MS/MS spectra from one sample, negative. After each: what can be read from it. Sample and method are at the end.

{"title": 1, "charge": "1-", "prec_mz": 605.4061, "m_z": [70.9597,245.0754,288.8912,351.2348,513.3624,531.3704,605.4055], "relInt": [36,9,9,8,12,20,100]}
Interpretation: Best ion formula, uncertain: C35H57O8-. Retention 7.3 min. Collision energy 21.5.

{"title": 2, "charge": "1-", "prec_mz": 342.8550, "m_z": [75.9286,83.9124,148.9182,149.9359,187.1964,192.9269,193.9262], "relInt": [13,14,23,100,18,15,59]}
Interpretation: Likely inorganic or metal-containing ion. Confidence 0.80. Retention 7.4 min. Collision energy 21.5.

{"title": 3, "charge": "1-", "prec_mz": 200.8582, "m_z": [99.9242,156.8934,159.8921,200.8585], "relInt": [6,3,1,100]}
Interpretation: Likely inorganic or metal-containing ion. A better scan would help confirm this. Confidence 0.78. Retention 7.3 min. Collision energy 21.5.

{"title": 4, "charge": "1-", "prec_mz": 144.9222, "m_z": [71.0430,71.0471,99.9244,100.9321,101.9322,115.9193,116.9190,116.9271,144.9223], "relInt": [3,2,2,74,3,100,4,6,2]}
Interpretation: Likely inorganic or metal-containing ion. Confidence 0.80. Retention 7.3 min. Collision energy 21.5.

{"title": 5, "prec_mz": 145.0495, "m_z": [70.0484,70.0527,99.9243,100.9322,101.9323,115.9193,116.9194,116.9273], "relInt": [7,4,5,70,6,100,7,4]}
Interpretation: Likely inorganic or metal-containing ion. Confidence 0.80. The spectrum may be mixed. Retention 7.4 min. Collision energy 21.5.

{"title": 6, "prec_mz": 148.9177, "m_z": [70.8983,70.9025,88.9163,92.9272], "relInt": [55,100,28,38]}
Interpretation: Likely inorganic or metal-containing ion. Confidence 0.80. Retention 7.3 min. Collision energy 21.5.

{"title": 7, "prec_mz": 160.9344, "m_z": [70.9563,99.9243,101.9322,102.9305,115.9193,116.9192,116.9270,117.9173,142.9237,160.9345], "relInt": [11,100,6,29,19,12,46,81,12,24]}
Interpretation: Likely inorganic or metal-containing ion. Confidence 0.80. The spectrum may be mixed. Retention 7.4 min. Collision energy 21.5.

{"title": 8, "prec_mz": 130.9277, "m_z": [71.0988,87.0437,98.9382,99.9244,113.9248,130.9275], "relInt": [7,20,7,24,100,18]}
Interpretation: Likely inorganic or metal-containing ion. Confidence 0.80. Retention 7.4 min. Collision energy 21.5.

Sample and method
Source: Solanum lycopersicum
MS platform: Thermo Q Exactive Plus Orbitrap
Study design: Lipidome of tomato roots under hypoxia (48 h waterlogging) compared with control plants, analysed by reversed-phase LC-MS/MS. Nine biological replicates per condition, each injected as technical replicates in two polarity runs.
Sample: method: C30 reversed phase, negative mode; extract: isopropanol/chloroform/methanol lipid extraction; material: roots; strain: Moneymaker; treatment: hypoxia (48 h waterlogging)
Project: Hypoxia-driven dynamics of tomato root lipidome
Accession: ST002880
